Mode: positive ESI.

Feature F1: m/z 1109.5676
++++ (above 50% of base peak): 326.1721, 548.2712, 792.3953, 1109.5669 [C57H77N10O13+ (precursor)] | +++ (15-50%): 217.1358, 227.1042 [C11H11N6+], 245.1291 [C14H17N2O2+], 471.2243, 473.2373, 549.2719, 570.2944, 793.3931, 863.4319, 887.4659
Assignment: Best ion formula, uncertain: C57H77N10O13+. (p = 0.69). RT 5.1 min.
Possible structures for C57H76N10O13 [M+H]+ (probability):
CC(NC(=O)C(NC(=O)C(N)Cc1ccccc1)C(C)C)C(=O)N1CCCC1C(=O)NC(Cc1ccccc1)C(=O)N1CCCC1C(=O)NC(CCC(=O)O)C(=O)NC(C(=O)NC(Cc1ccccc1)C(=O)NCC(=O)O)C(C)C, p=0.14
other, p=0.86

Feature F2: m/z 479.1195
++++ (above 50% of base peak): 317.0653 [C16H13O7+] | +++ (15-50%): 318.0705 | ++ (4-15%): 136.0773, 193.0974, 302.0433 | + (below 4%): 86.0969, 221.0941, 261.1459, 319.0708
Assignment: Best ion formula, uncertain: C22H23O12+. The call may need more than this one scan. (p = 0.58). RT 3.4 min.

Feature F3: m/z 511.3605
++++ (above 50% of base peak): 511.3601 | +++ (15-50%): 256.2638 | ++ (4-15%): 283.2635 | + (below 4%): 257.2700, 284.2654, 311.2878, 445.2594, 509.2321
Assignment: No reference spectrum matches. No formula scored well. RT 9.3 min.

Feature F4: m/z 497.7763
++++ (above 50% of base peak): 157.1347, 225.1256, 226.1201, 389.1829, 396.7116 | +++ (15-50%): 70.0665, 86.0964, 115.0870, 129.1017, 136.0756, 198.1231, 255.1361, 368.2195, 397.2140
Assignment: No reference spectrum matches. No formula scored well. Low-mass fragments fit 136.0756 C8H10NO+, 115.0870 C5H11N2O+, 86.0964 C5H12N+. Commonly read as 136.0756 (tyrosine immonium), 86.0964 (leucine or isoleucine immonium), though other structures fit. RT 3.8 min.

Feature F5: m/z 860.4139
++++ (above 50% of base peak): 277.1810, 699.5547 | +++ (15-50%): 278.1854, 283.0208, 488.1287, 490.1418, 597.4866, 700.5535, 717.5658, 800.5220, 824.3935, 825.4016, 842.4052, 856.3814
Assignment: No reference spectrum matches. No formula scored well. Neutral losses: H2O to 842.4052, 2 H2O to 824.3935. RT 10.1 min.

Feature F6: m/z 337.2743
++++ (above 50% of base peak): 81.0701 [C6H9+], 95.0861 [C7H11+], 109.1005 [C8H13+], 337.2750 [C21H37O3+ (precursor)] | +++ (15-50%): 79.0549 [C6H7+], 83.0858 [C6H11+], 91.0552 [C7H7+], 93.0703 [C7H9+], 105.0694 [C8H9+], 107.0871, 121.1017 [C9H13+], 133.1010 [C10H13+], 135.1166 [C10H15+], 147.1177 [C11H15+]
Assignment: Tentatively the lipid MG 18:2 (C21H38O4, [M+H-H2O]+). (p = 0.57). RT 8.2 min.

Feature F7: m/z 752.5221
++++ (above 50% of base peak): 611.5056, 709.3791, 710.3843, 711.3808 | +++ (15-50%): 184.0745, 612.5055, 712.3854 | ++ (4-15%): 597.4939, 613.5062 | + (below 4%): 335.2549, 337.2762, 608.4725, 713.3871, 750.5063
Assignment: Ion formula C42H75NO8P+; adduct and structure open. Much of the strong signal is not assigned to this ion. RT 10.4 min.

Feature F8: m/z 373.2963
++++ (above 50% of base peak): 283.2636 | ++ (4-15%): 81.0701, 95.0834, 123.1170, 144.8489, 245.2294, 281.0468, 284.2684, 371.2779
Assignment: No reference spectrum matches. No formula scored well. Low-mass fragments fit 123.1170 C9H15+, 81.0701 C6H9+. RT 7.6 min.

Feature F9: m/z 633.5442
++++ (above 50% of base peak): 335.2586 [C21H35O3+], 355.3219 [C22H43O3+] | +++ (15-50%): 149.1309, 261.2205, 356.3226, 615.5332, 631.4844 | ++ (4-15%): 83.0859 [C6H11+], 95.0853 [C7H11+], 133.1006 [C10H13+], 243.2119 [C18H27+], 336.2640, 351.2501, 630.4766
Assignment: Likely formula C40H72O5 ([M+H]+, ion C40H73O5+). Class: Glycerolipids. (p = 0.95). RT 10.9 min.

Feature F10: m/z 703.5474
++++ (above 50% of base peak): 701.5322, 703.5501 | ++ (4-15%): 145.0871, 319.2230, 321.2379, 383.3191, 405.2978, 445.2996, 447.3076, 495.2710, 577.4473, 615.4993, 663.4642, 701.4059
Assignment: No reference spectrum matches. Formula candidates: C38H75N2O9+ 0.24. RT 11.9 min.

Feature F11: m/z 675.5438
++++ (above 50% of base peak): 338.3423 [C22H44NO+] | +++ (15-50%): 184.0737 [C5H15NO4P+], 303.3050 [C22H39+], 321.3157 [C22H41O+], 339.3451 | ++ (4-15%): 97.1011 [C7H13+], 135.1170 [C10H15+], 149.1328 [C11H17+], 322.3191 | + (below 4%): 114.0922, 121.1017, 142.1227, 240.2337, 304.3079
Assignment: Tentatively the lipid SM 32:1;O2 (C37H75N2O6P, [M+H]+). This ion alone may not settle the call. (p = 0.55). RT 9.8 min.

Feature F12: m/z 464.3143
++++ (above 50% of base peak): 292.2998 [C20H38N+] | +++ (15-50%): 293.3033, 310.3101 [C20H40NO+], 464.3168 [C23H47NO6P+ (precursor)] | ++ (4-15%): 98.9862, 135.0044, 155.0114 [C3H8O5P+], 242.9559, 311.0878, 311.3125, 355.0816, 390.2730, 446.3019, 447.3093
Assignment: Probably LPE O-18:2, C23H46NO6P, as [M+H]+. This scan alone may not settle the call. (p = 0.89). RT 7.4 min.

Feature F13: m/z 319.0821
++++ (above 50% of base peak): 151.0394 [C8H7O3+] | +++ (15-50%): 139.0386 [C7H7O3+] | ++ (4-15%): 110.0714, 152.0434, 177.0166, 188.0731 | + (below 4%): 77.0363, 84.0815, 108.0203, 123.0440, 149.0235, 174.0900, 193.0492, 217.0476
Assignment: Likely formula C16H14O7 ([M+H]+, ion C16H15O7+). (p = 0.81). RT 3.7 min.
Possible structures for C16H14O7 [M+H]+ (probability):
Lecanoric Acid, Cc1cc(OC(=O)c2c(C)cc(O)cc2O)cc(O)c1C(=O)O, p=0.10
other, p=0.90

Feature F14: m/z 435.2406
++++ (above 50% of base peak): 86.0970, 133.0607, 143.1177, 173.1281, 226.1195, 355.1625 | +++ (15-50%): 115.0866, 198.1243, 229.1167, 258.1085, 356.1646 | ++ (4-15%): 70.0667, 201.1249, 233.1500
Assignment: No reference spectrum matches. No formula scored well. Low-mass fragments fit 143.1177 C7H15N2O+, 115.0866 C5H11N2O+, 86.0970 C5H12N+. Commonly read as 86.0970 (leucine or isoleucine immonium), though other structures fit. RT 4.0 min.

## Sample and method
Source given for the study: food metagenome
Instrument: maXis
Preparation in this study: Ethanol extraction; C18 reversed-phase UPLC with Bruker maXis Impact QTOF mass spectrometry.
Sample: material: food; extract: ethanol; method: C18 RP-UPLC, Bruker maXis Impact QTOF
Dataset: ONR - Human Diet - QTOF
Tags: food
